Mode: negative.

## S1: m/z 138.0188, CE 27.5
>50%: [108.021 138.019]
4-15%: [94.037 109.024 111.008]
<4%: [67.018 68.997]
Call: Precursor loses HCN to 111.008. Low-mass fragments fit 108.021 C4H2N3O-. Formula: undetermined. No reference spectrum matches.

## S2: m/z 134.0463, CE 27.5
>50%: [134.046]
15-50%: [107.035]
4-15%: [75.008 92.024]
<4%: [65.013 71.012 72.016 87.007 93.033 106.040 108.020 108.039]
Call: Precursor loses HCN to 107.035. Low-mass fragments fit 107.035 C3H7O4-. Formula: undetermined. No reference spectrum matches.

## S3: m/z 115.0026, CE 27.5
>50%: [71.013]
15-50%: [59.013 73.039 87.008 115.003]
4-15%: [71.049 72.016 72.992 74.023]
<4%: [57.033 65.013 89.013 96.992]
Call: Precursor loses CO to 87.008, CO2 to 71.013. Formula: undetermined. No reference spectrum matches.

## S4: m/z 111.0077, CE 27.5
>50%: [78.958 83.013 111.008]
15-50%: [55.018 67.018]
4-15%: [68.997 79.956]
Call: Precursor loses CO to 83.013, C2H2O to 68.997, CO2 to 67.018. Formula: undetermined. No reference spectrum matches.

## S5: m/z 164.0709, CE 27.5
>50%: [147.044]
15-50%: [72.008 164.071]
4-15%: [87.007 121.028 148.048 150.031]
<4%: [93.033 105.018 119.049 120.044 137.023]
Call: Precursor loses NH3 to 147.044. Formula: undetermined. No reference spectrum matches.

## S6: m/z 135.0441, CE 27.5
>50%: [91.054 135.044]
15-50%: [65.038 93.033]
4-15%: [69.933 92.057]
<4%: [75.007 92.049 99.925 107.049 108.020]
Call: Precursor loses C2H2O to 93.033, CO2 to 91.054. Formula: undetermined. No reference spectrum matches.

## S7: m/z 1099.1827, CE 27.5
>50%: [151.003 255.030 271.025 284.033 [C15H8O6-•] 285.040 [C15H9O6-] 299.020 489.104 [C23H21O12-] 505.098 [C23H21O13-] 521.093]
15-50%: [107.013 152.011 178.998 206.993 208.001 227.035 [C13H7O4-] 300.027 301.035 [C15H9O7-] 316.022 317.029 371.062 [C15H15O11-] 413.073 [C17H17O12-]]
4-15%: [283.025]
Call: Ion formula probably C48H43O30-.

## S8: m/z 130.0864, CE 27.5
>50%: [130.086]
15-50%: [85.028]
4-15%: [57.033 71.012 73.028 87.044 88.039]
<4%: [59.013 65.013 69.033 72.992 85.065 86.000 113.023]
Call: Precursor loses C3H6 to 88.039, CH3NO to 85.065, C2H7N to 85.028, C3H9N to 71.012. Formula: undetermined. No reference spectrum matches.

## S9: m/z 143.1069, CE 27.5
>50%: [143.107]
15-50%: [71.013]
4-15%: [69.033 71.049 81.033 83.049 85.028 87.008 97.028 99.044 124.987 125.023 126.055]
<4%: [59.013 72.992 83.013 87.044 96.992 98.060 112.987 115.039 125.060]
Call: Precursor loses C4H8 to 87.044. Formula: undetermined. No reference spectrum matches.

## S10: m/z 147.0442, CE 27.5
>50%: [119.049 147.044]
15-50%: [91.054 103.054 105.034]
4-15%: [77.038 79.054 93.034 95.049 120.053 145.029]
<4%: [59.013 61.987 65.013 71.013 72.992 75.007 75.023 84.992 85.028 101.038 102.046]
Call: Precursor loses CO to 119.049, C2H2O to 105.034, CO2 to 103.054. Formula: undetermined. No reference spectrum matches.

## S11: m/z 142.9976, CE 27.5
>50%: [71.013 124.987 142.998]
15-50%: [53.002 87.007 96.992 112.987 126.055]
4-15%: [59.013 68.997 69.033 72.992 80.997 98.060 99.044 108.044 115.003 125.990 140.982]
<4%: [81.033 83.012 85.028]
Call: Precursor loses H2O to 124.987, CH2O to 112.987, CH2O2 to 96.992. Formula: undetermined. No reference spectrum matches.

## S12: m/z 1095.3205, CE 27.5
>50%: [255.030 284.033 [C15H8O6-•] 739.209 [C33H39O19-]]
15-50%: [227.035 [C13H7O4-]]
4-15%: [256.036 285.039 740.212]
<4%: [151.003]
Call: Ion formula probably C49H59O28-. Likely class: Flavonoids.

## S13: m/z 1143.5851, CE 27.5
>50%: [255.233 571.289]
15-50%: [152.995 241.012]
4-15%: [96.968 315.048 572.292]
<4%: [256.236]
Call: Ion formula probably C50H97O24P2-.

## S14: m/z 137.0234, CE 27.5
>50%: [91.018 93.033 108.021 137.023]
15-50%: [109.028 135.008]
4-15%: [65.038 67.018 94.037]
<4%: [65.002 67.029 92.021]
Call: Precursor loses CO to 109.028, CO2 to 93.033, CH2O2 to 91.018. Low-mass fragments fit 108.021 C4H2N3O-. Formula: undetermined. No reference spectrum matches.

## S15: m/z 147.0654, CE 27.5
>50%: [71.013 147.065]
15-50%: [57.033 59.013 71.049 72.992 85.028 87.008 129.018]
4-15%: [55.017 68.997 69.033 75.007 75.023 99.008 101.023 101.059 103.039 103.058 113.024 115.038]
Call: Precursor loses CH2O2 to 101.059, C2H6O to 101.023. Formula: undetermined. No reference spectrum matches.

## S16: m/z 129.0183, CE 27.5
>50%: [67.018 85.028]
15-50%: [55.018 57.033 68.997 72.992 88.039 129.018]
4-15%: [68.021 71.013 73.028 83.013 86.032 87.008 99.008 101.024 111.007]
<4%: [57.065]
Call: Precursor loses CO2 to 85.028, C2H4O2 to 68.997, C2H2O3 to 55.018. Formula: undetermined. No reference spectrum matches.

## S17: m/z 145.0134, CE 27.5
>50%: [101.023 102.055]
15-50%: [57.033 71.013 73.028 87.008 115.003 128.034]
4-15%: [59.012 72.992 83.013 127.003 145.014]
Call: Precursor loses CH2O to 115.003, CO2 to 101.023, C2H2O3 to 71.013, C3H2O3 to 59.012. Formula: undetermined. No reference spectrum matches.

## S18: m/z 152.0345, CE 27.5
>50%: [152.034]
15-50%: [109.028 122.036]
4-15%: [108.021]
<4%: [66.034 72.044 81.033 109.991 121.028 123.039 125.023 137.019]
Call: Precursor loses HNCO to 109.028. Low-mass fragments fit 122.036 C5H4N3O-, 108.021 C4H2N3O-. Formula: undetermined. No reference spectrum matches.

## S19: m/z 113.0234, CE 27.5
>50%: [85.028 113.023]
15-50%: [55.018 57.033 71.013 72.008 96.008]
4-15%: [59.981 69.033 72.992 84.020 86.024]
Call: Precursor loses CO to 85.028, C2H2O to 71.013, CO2 to 69.033. Formula: undetermined. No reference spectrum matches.

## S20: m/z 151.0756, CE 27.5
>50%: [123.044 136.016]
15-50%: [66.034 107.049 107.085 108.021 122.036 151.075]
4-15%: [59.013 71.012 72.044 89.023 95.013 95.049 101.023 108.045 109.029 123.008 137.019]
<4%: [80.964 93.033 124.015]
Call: Precursor loses C2H4 to 123.044, CO2 to 107.085. Low-mass fragments fit 122.036 C5H4N3O-, 108.021 C4H2N3O-. Formula: undetermined. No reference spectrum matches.

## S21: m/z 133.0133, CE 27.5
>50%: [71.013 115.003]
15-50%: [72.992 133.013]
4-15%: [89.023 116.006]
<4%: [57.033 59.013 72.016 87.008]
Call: Precursor loses H2O to 115.003, C2H4O2 to 72.992. Formula: undetermined. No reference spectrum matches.

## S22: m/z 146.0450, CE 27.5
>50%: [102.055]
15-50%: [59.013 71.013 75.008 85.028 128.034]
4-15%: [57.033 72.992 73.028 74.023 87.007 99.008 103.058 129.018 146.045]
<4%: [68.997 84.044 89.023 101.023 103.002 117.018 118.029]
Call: Precursor loses H2O to 128.034, CO2 to 102.055, C2H5NO2 to 71.013. Formula: undetermined. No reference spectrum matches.

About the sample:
Source given for the study: Morus alba
Instrument: Q Exactive
Dataset: Reference metabolome of Morus alba, several tissues, redundant spectra removed
